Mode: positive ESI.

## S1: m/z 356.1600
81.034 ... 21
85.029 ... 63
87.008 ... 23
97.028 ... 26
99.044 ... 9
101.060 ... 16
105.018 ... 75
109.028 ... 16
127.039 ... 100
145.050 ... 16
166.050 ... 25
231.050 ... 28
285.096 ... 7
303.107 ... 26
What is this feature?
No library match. Candidate ion formulas, none certain: C19H22N3O4+ (79% of fragment height). If right, neutral C19H21N3O4, [M+H]+. Under C19H22N3O4+: main product ions: 166.050 C8H8NO3+, 145.050 C6H9O4+, 127.039 C6H7O3+, 109.028 C6H5O2+, 105.018 C3H5O4+, 101.060 C5H9O2+, 99.044 C5H7O2+, 97.028 C5H5O2+, 87.008 C3H3O3+, 85.029 C4H5O2+, 81.034 C5H5O+. Retention time: 0.6 min.

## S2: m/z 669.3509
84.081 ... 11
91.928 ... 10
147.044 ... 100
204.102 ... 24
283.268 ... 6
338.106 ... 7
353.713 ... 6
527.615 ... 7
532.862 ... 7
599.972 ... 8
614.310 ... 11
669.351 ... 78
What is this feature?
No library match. Candidate ion formulas, none certain: C38H50N2NaO7+ (60% of fragment height). Fragments with one fitting formula: 84.081 C5H10N+. Retention time: 2.1 min.

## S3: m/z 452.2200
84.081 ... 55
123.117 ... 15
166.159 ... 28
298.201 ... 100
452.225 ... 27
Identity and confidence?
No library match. Candidate ion formulas, none certain: C23H35NO6P+ (80% of fragment height). Fragments with one fitting formula: 166.159 C11H20N+, 123.117 C9H15+, 84.081 C5H10N+. Commonly read as 84.081 (lysine or pipecolate immonium), though other structures fit. Retention time: 2.6 min.

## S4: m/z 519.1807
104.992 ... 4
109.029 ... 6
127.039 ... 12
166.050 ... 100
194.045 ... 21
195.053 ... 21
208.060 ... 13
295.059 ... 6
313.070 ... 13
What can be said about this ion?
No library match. No confident formula. Fragments with one fitting formula: 127.039 C6H7O3+, 109.029 C6H5O2+. Retention time: 2.7 min.

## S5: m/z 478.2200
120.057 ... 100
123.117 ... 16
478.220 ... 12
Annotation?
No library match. Candidate ion formulas, none certain: C21H37NO9P+ (76% of fragment height); C26H33NNaO6+ (76% of fragment height). Fragments with one fitting formula: 123.117 C9H15+. Retention time: 3.0 min.

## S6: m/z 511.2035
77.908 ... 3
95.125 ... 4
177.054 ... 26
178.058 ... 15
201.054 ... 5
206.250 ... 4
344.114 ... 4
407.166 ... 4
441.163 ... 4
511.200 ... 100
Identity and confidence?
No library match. Candidate ion formulas, none certain: C22H31N4O10+ (75% of fragment height). Retention time: 3.1 min.

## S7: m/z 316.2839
81.070 ... 11 C6H9+
87.044 ... 22 C4H7O2+
95.085 ... 8 C7H11+
256.264 ... 22 C16H34NO+ (loss of C2H4O2)
280.262 ... 27
298.273 ... 29 C18H36NO2+ (loss of H2O)
316.284 ... 100 C18H38NO3+ precursor
Best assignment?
Tentative composition C18H38NO3+. Confidence 0.84. Retention time: 4.7 min.
Candidates for C18H37NO3 [M+H]+, with the chance of each: Prosopine, CC(O)CCCCCCCCCCC1CCC(O)C(CO)N1, p=0.17 | none of these, p=0.83

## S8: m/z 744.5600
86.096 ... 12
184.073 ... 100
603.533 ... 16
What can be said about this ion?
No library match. Candidate ion formulas, none certain: C39H79NNaO10+ (69% of fragment height). Fragments with one fitting formula: 86.096 C5H12N+. Retention time: 5.2 min.

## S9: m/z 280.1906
81.070 ... 4 C6H9+
95.085 ... 5 C7H11+
96.089 ... 4
109.101 ... 4 C8H13+
224.128 ... 27 C12H18NO3+ (loss of C4H8)
269.909 ... 4
280.190 ... 100 C16H26NO3+ precursor
What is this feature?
Ion formula C16H26NO3+; adduct and structure open. This scan alone may not settle the call. Confidence 0.97. Retention time: 5.2 min.

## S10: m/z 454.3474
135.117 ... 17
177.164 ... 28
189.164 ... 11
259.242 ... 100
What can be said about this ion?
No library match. Candidate ion formulas, none certain: C33H44N+ (85% of fragment height). Under C33H44N+: peaks explained: 259.242 C19H31+, 189.164 C14H21+, 177.164 C13H21+, 135.117 C10H15+. Retention time: 5.7 min.

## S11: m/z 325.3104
81.070 ... 11 C6H9+
83.086 ... 11 C6H11+
88.041 ... 5
95.086 ... 10 C7H11+
98.887 ... 5
109.101 ... 12 C8H13+
289.288 ... 7
325.310 ... 100 C21H41O2+ precursor
Identity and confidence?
Ion formula C21H41O2+; adduct and structure open. Confidence 0.96. Retention time: 5.8 min.
Candidates, with the chance of each: Propylene glycol monostearate, CCCCCCCCCCCCCCCCCC(=O)OCC(C)O as [M+H-H2O]+, p=0.28 | henicosa-12,15-diene-1,3-diol, CCCCCC=CCC=CCCCCCCCCC(O)CCO as [M+H]+, p=0.05 | 5-methyl-5-(4,8,12-trimethyltridecyl)oxolan-2-one, CC(C)CCCC(C)CCCC(C)CCCC1(C)CCC(=O)O1 as [M+H]+, p=0.04 | none of these, p=0.63

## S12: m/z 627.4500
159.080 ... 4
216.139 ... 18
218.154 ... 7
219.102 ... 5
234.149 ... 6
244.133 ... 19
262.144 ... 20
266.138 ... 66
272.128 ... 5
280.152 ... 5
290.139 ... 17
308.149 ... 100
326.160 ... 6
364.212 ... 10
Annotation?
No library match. Candidate ion formulas, none certain: C34H64N2O6P+ (88% of fragment height). Retention time: 5.8 min.

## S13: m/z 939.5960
219.175 ... 24 C15H23O+
481.283 ... 11
661.417 ... 4
939.596 ... 100 C56H84NaO10+ precursor
What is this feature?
[M+Na]+ of C56H84O10, probably CC(C)(C)c1cc(CCC(=O)OCC(CO)(COC(=O)CCc2cc(C(C)(C)C)c(O)c(C(C)(C)C)c2)COC(=O)CCc2cc(C(C)(C)C)c(O)c(C(C)(C)C)c2)cc(C(C)(C)C)c1O. Another ion of the same compound would help confirm this. Confidence 0.70. Retention time: 6.0 min.

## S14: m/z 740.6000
125.023 ... 7 C6H5O3+
149.060 ... 47 C9H9O2+
177.055 ... 18 C10H9O3+
193.049 ... 8 C10H9O4+
195.064 ... 6 C10H11O4+
221.045 ... 31 C11H9O5+
239.055 ... 100 C11H11O6+
257.065 ... 38 C11H13O7+
392.062 ... 6
436.180 ... 5
457.096 ... 5
490.137 ... 6
564.948 ... 5
568.352 ... 5
Which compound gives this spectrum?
Tentative composition C43H82NO8+. Confidence 0.51. Retention time: 7.0 min.

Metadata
Sample origin: Zea mays, Bacillus subtilis
Mass spectrometer: Q-Exactive
Preparation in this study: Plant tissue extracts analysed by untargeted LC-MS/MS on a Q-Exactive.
Time: time point T1
Material: root
Dataset: Corn Time Laps II
Keywords: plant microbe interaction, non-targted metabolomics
